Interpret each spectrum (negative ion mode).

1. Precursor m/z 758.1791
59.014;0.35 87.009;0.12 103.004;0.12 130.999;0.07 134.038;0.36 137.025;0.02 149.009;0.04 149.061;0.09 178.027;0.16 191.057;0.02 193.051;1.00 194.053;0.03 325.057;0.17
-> Fragments with one fitting formula: 103.004 C3H3O4-, 87.009 C3H3O3-, 59.014 C2H3O2-. CE 27.5.

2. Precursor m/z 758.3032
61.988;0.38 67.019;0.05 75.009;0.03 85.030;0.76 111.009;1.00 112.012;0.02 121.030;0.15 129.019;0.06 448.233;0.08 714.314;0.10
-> Ranked ion formulas (unconfirmed): C38H48NO15- 0.56; C39H52NO10S2- 0.10. If C38H48NO15-: peaks explained: 714.314 C37H48NO13-, 448.233 C24H34NO7-, 129.019 C5H5O4-, 121.030 C7H5O2-, 111.009 C5H3O3-, 85.030 C4H5O2-, 67.019 C4H3O-. CE 27.5.

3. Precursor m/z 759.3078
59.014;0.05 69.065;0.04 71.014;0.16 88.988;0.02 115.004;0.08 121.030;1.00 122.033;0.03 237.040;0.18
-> Ranked ion formulas (unconfirmed): C35H51O18- 0.90. If right, neutral C35H52O18, [M-H]-. If C35H51O18-: fragments: 237.040 C11H9O6-, 121.030 C7H5O2-, 115.004 C4H3O4-, 71.014 C3H3O2-, 59.014 C2H3O2-. CE 27.5.

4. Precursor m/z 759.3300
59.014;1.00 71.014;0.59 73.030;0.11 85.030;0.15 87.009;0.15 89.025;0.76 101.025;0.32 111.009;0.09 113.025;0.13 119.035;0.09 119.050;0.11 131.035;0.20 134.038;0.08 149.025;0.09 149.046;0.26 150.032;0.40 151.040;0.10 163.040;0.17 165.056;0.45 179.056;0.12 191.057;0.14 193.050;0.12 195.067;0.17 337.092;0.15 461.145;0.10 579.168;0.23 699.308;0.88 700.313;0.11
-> Losses from the precursor: C2H4O2 to 699.308. Ranked ion formulas (unconfirmed): C32H55O20- 0.82. If C32H55O20-: peaks explained: 699.308 C30H51O18-, 337.092 C16H17O8-, 195.067 C10H11O4-, 193.050 C10H9O4-, 191.057 C7H11O6-, 179.056 C6H11O6-, 165.056 C9H9O3-, 163.040 C9H7O3-, 151.040 C8H7O3-, 149.046 C5H9O5-, 149.025 C8H5O3-, 131.035 C5H7O4-, 119.050 C8H7O-, 119.035 C4H7O4-, 113.025 C5H5O3-, 111.009 C5H3O3-, 101.025 C4H5O3-, 89.025 C3H5O3-, 87.009 C3H3O3-, 85.030 C4H5O2-, 73.030 C3H5O2-, 71.014 C3H3O2-, 59.014 C2H3O2-. CE 27.5.

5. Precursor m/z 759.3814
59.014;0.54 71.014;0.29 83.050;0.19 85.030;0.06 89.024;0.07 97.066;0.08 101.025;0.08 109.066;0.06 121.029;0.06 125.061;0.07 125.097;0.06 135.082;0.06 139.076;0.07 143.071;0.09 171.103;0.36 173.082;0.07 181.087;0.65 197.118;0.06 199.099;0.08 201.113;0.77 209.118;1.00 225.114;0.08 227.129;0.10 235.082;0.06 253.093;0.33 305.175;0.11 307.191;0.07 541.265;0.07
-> Ion formula probably C37H59O16-. CE 27.5.
Peak formulas, by exact mass: 541.265: C27H41O11-; 307.191: C18H27O4-; 305.175: C18H25O4-; 253.093: C9H17O8-; 235.082: C9H15O7-; 227.129: C12H19O4-; 225.114: C12H17O4-; 209.118: C12H17O3-; 201.113: C10H17O4-; 199.099: C10H15O4-; 197.118: C11H17O3-; 181.087: C10H13O3-; 173.082: C8H13O4-; 171.103: C9H15O3-; 143.071: C7H11O3-; 139.076: C8H11O2-; 135.082: C9H11O-; 125.097: C8H13O-; 125.061: C7H9O2-; 121.029: C7H5O2-; 109.066: C7H9O-; 101.025: C4H5O3-; 97.066: C6H9O-; 89.024: C3H5O3-; 85.030: C4H5O2-; 83.050: C5H7O-; 71.014: C3H3O2-; 59.014: C2H3O2-

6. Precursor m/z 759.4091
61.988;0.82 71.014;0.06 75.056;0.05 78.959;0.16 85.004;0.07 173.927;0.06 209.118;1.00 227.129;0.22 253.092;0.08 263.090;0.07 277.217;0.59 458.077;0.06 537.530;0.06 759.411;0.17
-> Fragments with one fitting formula: 75.056 C2H7N2O-, 71.014 C3H3O2-. CE 27.5.

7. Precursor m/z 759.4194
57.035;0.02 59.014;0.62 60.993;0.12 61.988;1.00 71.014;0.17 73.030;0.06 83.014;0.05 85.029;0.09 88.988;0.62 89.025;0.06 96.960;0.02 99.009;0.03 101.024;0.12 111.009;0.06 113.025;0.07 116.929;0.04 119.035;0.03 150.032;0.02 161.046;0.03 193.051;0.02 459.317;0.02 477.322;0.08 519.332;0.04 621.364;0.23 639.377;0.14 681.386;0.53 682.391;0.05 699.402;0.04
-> Fragments with one fitting formula: 113.025 C5H5O3-, 111.009 C5H3O3-, 101.024 C4H5O3-, 89.025 C3H5O3-, 85.029 C4H5O2-, 73.030 C3H5O2-, 71.014 C3H3O2-, 59.014 C2H3O2-. CE 27.5.

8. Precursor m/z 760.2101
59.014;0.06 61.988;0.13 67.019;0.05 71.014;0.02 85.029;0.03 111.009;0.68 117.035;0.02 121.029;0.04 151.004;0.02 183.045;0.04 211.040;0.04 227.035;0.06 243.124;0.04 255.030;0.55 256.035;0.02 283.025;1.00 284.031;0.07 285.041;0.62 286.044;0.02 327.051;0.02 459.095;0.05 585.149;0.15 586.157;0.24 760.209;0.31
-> Fragments with one fitting formula: 111.009 C5H3O3-, 59.014 C2H3O2-. CE 27.5.

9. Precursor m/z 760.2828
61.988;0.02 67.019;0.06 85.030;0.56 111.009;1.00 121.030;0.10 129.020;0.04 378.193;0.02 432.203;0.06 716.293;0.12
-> Losses from the precursor: CO2 to 716.293. Fragments with one fitting formula: 111.009 C5H3O3-, 85.030 C4H5O2-, 67.019 C4H3O-. CE 27.5.

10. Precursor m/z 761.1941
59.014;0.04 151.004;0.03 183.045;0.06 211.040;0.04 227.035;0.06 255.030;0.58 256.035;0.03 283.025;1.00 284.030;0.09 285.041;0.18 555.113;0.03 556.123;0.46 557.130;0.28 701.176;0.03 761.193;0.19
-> Ion formula probably C35H37O19-. CE 27.5.
Peak formulas, by exact mass: 761.193: C35H37O19- precursor; 557.130: C27H25O13-; 556.123: C27H24O13-•; 285.041: C15H9O6-; 227.035: C13H7O4-; 183.045: C12H7O2-; 59.014: C2H3O2-

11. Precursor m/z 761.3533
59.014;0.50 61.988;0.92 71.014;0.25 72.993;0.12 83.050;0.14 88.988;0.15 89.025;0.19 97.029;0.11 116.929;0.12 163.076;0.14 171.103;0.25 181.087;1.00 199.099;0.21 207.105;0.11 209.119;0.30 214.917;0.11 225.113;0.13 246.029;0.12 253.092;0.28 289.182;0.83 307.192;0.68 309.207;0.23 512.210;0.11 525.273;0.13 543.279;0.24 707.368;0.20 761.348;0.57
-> Fragments with one fitting formula: 89.025 C3H5O3-, 83.050 C5H7O-, 72.993 C2HO3-, 71.014 C3H3O2-, 59.014 C2H3O2-. CE 27.5.

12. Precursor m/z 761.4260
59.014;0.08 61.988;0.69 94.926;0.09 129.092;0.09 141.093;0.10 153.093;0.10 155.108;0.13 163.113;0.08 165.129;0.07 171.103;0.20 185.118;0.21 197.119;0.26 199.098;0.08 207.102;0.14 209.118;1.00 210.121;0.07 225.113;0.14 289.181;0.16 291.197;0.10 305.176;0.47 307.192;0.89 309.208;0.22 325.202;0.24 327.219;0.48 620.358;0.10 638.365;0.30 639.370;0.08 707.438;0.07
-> Fragments with one fitting formula: 165.129 C11H17O-, 163.113 C11H15O-, 155.108 C9H15O2-, 129.092 C7H13O2-, 59.014 C2H3O2-. CE 27.5.

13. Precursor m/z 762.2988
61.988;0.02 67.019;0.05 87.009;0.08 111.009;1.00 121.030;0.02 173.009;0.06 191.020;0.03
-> Fragments with one fitting formula: 111.009 C5H3O3-, 87.009 C3H3O3-. CE 27.5.

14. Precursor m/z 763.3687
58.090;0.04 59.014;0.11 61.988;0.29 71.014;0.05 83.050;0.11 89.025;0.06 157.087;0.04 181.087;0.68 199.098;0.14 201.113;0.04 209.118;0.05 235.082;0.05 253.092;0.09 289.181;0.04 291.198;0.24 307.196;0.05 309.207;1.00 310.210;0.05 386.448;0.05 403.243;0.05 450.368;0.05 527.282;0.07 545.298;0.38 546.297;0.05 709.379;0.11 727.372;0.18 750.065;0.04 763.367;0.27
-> Fragments with one fitting formula: 89.025 C3H5O3-, 83.050 C5H7O-, 71.014 C3H3O2-, 59.014 C2H3O2-. CE 27.5.

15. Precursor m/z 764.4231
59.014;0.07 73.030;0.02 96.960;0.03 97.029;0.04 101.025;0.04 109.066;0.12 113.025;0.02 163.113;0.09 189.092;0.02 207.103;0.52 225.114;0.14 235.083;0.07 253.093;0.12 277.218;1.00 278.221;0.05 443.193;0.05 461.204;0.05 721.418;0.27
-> Losses from the precursor: HNCO to 721.418. Fragments with one fitting formula: 163.113 C11H15O-, 109.066 C7H9O-, 59.014 C2H3O2-. CE 27.5.

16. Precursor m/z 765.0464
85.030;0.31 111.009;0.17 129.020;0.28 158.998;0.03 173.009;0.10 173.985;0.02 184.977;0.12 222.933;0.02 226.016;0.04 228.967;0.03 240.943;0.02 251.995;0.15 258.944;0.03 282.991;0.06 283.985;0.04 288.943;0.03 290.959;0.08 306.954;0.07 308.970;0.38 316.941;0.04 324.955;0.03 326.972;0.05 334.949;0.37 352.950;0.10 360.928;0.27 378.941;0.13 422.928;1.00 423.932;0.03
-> Fragments with one fitting formula: 111.009 C5H3O3-, 85.030 C4H5O2-. CE 27.5.

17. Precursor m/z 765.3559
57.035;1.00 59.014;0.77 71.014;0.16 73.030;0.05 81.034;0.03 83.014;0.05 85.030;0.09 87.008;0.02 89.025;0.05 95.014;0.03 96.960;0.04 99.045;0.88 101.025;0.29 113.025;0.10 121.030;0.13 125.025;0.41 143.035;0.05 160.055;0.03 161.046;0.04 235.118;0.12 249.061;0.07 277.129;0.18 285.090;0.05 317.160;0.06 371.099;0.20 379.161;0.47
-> Fragments with one fitting formula: 125.025 C6H5O3-, 113.025 C5H5O3-, 101.025 C4H5O3-, 99.045 C5H7O2-, 89.025 C3H5O3-, 85.030 C4H5O2-, 83.014 C4H3O2-, 73.030 C3H5O2-, 71.014 C3H3O2-, 59.014 C2H3O2-, 57.035 C3H5O-. CE 27.5.

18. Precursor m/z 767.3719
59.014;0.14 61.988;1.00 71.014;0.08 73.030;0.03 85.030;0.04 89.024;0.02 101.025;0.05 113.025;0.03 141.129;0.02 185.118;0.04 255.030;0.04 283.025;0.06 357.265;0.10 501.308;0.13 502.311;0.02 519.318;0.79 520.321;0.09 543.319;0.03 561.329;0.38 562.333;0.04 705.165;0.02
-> Fragments with one fitting formula: 101.025 C4H5O3-, 71.014 C3H3O2-, 59.014 C2H3O2-. CE 27.5.

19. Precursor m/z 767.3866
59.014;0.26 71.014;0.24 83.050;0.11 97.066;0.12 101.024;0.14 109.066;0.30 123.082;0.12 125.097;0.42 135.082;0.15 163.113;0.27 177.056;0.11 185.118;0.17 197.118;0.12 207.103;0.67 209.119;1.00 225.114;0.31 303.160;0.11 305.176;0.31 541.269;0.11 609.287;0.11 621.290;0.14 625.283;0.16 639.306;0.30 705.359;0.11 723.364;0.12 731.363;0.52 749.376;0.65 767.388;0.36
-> Losses from the precursor: H2O to 749.376. Fragments with one fitting formula: 163.113 C11H15O-, 135.082 C9H11O-, 125.097 C8H13O-, 123.082 C8H11O-, 109.066 C7H9O-, 101.024 C4H5O3-, 97.066 C6H9O-, 83.050 C5H7O-, 71.014 C3H3O2-, 59.014 C2H3O2-. CE 27.5.

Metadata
Species named by the depositors: Aconitum carmichaelii
Instrument: Q Exactive
Study: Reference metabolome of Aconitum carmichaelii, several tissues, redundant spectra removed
